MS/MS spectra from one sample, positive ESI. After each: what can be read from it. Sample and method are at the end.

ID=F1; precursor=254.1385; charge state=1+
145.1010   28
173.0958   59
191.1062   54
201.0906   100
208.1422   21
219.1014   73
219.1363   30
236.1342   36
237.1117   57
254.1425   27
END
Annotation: Best ion formula, uncertain: C13H20NO4+. This spectrum alone may not be enough to confirm it. Retention time: 5.9 min.
Peak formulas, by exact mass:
  237.1117: C13H17O4+ (NH3 lost)
  219.1014: C13H15O3+ (H2O + NH3 lost)
  201.0906: C13H13O2+ (2 H2O + NH3 lost)
  191.1062: C12H15O2+ (CH5NO2 lost)
  173.0958: C12H13O+ (CH7NO3 lost)

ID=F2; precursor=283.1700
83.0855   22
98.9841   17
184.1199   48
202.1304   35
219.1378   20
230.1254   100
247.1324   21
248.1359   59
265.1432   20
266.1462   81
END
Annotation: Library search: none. No formula scored well. Low-mass fragments fit 83.0855 C6H11+. Retention time: 5.9 min.

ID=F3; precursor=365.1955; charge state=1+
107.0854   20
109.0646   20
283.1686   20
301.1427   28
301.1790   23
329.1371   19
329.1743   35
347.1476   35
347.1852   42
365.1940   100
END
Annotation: Best ion formula, uncertain: C20H29O6+. Possibly formed in the source. Retention time: 6.0 min.
Peak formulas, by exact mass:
  365.1940: C20H29O6+ precursor
  347.1852: C20H27O5+ (H2O lost)
  329.1743: C20H25O4+ (2 H2O lost)
  301.1790: C19H25O3+ (CH2O2 + H2O lost)
  301.1427: C18H21O4+ (C2H8O2 lost)
  283.1686: C19H23O2+ (CH6O4 lost)
  109.0646: C7H9O+
  107.0854: C8H11+

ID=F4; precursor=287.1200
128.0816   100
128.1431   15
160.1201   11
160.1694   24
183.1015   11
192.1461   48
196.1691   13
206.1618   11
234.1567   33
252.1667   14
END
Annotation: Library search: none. No formula scored well. Retention time: 6.0 min.

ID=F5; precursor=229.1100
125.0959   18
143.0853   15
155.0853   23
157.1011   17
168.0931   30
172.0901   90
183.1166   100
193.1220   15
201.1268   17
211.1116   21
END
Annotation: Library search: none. No formula scored well. Low-mass fragments fit 157.1011 C12H13+, 155.0853 C12H11+, 125.0959 C8H13O+. Retention time: 6.0 min.

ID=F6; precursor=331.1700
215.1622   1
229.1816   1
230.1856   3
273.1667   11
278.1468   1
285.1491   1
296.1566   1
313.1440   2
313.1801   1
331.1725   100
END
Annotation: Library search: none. No formula scored well. Retention time: 6.0 min.

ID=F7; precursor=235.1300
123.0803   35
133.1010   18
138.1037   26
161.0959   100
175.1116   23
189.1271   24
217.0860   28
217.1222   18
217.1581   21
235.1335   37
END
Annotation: Best ion formula, uncertain: C12H20NaO3+. Retention time: 6.1 min.
Peak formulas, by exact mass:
  175.1116: C12H15O+ (H5NaO2 lost)
  161.0959: C11H13O+ (CH7NaO2 lost)

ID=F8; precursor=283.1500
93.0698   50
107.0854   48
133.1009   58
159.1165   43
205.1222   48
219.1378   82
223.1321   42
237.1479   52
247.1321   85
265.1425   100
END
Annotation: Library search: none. No formula scored well. Low-mass fragments fit 107.0854 C8H11+, 93.0698 C7H9+. Retention time: 6.1 min.
